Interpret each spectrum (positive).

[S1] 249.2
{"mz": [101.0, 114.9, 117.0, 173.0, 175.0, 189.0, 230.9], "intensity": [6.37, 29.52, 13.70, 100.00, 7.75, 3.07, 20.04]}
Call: Ion formula probably C13H29O4+. The call may need more than this one scan. The spectrum may be mixed. Retention 5056 s. CE 35.

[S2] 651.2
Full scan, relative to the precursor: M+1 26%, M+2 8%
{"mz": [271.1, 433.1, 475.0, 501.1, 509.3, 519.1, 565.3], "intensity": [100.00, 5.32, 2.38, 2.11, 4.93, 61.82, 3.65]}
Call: Ion formula probably C29H31O17+. A better scan would help confirm this. Retention 5057 s. CE 35.

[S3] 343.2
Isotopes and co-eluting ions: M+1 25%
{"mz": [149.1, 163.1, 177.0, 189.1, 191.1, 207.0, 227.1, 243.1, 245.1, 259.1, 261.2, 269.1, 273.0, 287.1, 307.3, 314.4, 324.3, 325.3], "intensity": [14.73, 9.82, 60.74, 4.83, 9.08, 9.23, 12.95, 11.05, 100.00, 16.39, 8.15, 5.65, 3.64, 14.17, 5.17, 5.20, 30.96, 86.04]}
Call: Ion formula probably C22H31O3+. A better scan would help confirm this. Retention 5062 s. CE 35.

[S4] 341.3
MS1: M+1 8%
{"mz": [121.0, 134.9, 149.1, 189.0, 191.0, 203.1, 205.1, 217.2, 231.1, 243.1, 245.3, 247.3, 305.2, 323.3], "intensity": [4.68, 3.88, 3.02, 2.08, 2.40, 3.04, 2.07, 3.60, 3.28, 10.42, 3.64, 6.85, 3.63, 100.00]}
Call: Ion formula probably C23H33O2+. The call may need more than this one scan. Retention 5065 s. CE 35.

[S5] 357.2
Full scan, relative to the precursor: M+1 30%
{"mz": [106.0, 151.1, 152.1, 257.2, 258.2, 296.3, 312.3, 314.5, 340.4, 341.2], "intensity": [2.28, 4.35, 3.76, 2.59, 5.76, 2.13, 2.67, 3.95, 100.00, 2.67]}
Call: Composition C23H33O3+; not identified further. A better scan would help confirm this. Retention 5065 s. CE 35.

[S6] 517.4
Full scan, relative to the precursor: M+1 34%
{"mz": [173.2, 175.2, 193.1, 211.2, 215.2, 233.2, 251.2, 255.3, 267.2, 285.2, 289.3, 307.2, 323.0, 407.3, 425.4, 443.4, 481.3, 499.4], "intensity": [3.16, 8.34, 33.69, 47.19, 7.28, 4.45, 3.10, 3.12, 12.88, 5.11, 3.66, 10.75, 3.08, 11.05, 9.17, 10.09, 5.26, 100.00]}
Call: Ion formula probably C31H49O6+. The call may need more than this one scan. Retention 5075 s. CE 35.

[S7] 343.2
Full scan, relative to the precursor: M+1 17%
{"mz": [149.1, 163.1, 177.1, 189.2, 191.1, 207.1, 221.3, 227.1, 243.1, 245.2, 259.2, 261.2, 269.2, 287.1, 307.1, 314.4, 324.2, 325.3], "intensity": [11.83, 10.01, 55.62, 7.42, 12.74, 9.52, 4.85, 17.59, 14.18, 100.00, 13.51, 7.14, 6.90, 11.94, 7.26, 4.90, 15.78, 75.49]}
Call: Ion formula probably C22H31O3+. A better scan would help confirm this. Retention 5094 s. CE 35.

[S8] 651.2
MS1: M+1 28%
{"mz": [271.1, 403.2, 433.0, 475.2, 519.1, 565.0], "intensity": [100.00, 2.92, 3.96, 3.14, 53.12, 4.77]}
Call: Composition C29H31O17+; not identified further. A better scan would help confirm this. Retention 5094 s. CE 35.

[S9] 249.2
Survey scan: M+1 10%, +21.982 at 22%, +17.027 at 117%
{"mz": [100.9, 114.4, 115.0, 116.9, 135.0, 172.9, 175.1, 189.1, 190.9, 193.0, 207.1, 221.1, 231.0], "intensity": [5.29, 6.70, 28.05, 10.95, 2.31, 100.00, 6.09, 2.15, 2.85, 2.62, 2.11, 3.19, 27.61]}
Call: Composition C13H29O4+; not identified further. A better scan would help confirm this. Retention 5096 s. CE 35.

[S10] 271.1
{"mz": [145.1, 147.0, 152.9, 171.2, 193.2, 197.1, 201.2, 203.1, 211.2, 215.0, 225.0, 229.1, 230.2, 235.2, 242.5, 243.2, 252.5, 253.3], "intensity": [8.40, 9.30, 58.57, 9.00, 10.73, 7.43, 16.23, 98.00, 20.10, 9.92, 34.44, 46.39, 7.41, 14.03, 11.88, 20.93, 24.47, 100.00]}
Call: Ion formula probably C15H11O5+. A better scan would help confirm this. Retention 5110 s. CE 35.

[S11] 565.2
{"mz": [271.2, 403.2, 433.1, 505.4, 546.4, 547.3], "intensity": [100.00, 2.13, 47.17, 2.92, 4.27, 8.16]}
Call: Ion formula probably C26H29O14+. The call may need more than this one scan. Retention 5112 s. CE 35.

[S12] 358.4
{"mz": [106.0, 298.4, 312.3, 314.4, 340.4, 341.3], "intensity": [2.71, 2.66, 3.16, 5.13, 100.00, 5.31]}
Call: Ion formula probably C22H48NO2+. A better scan would help confirm this. Retention 5114 s. CE 35.

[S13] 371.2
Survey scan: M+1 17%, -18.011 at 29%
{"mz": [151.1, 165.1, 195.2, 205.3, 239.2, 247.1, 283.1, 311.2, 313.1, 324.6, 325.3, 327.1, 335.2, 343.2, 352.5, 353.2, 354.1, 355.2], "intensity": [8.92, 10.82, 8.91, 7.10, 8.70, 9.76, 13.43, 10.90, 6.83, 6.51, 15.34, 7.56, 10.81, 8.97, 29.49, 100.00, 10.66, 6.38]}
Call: Ion formula probably C23H31O4+. The call may need more than this one scan. Retention 5121 s. CE 35.

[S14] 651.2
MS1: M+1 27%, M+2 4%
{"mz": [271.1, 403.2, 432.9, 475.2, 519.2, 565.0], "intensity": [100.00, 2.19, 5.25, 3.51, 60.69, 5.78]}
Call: Ion formula probably C29H31O17+. The call may need more than this one scan. Retention 5129 s. CE 35.

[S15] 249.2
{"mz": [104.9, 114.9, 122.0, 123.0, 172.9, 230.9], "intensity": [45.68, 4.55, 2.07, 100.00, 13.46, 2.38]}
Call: Ion formula probably C13H29O4+. The call may need more than this one scan. The spectrum may be mixed. Retention 5131 s. CE 35.

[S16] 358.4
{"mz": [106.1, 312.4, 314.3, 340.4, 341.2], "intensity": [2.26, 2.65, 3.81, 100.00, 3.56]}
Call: Ion formula probably C22H48NO2+. A better scan would help confirm this. Retention 5134 s. CE 35.

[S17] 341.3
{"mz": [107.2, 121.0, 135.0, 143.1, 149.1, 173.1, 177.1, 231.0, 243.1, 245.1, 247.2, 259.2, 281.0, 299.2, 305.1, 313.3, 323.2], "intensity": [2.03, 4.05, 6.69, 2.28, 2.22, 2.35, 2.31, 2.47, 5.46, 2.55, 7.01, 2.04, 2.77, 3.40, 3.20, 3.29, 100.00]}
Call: Ion formula probably C23H33O2+. The call may need more than this one scan. Retention 5138 s. CE 35.

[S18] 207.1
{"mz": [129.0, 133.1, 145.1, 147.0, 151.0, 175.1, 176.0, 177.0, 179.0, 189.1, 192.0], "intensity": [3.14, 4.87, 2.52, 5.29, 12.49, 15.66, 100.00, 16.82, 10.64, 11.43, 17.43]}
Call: Ion formula probably C8H15O6+. The call may need more than this one scan. The spectrum may be mixed. Retention 5146 s. CE 35.

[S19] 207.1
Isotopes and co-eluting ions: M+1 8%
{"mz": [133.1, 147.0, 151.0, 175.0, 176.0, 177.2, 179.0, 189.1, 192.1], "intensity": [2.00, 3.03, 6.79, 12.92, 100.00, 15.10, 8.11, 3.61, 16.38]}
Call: Composition C12H15O3+; not identified further. A better scan would help confirm this. Retention 5151 s. CE 35.

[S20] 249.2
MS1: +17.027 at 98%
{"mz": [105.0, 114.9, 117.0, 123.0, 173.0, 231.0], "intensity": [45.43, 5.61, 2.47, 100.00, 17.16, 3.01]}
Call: Ion formula probably C13H29O4+. The call may need more than this one scan. Retention 5154 s. CE 35.

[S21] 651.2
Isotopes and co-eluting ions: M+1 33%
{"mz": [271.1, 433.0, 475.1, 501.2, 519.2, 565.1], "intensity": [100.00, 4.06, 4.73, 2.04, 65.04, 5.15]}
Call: Composition C29H31O17+; not identified further. A better scan would help confirm this. Retention 5165 s. CE 35.

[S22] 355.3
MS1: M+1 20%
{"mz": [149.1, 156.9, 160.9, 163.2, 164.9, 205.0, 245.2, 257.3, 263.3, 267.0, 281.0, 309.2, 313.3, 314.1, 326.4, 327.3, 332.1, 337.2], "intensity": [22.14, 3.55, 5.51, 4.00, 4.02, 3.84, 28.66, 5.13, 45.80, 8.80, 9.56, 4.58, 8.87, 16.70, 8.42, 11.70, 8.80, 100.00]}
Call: Composition C21H39O4+; not identified further. A better scan would help confirm this. Retention 5169 s. CE 35.

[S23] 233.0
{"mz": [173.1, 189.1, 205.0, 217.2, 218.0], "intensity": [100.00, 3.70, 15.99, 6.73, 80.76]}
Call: Composition C12H9O5+; not identified further. A better scan would help confirm this. Retention 5176 s. CE 35.

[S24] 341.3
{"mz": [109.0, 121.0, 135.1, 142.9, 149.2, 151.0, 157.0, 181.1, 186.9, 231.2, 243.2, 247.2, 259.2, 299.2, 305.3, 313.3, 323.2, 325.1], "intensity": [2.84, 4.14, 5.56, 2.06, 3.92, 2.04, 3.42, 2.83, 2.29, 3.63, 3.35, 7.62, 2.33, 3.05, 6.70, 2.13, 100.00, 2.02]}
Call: Ion formula probably C20H37O2S+. A better scan would help confirm this. Retention 5179 s. CE 35.

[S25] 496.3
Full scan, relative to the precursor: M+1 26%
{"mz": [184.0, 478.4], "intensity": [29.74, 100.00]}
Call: Ion formula probably C24H51NO7P+. A better scan would help confirm this. Retention 5200 s. CE 35.

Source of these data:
Listed for the study as a whole: Petroselinum crispum, blank sample
Instrument: LTQ-FT (Thermo Fisher Scientific)
This injection: organism: Petroselinum crispum; tissue: shoot; treatment: greenhouse grown, 15N labeled
Data set: LC-MS analysis of parsley
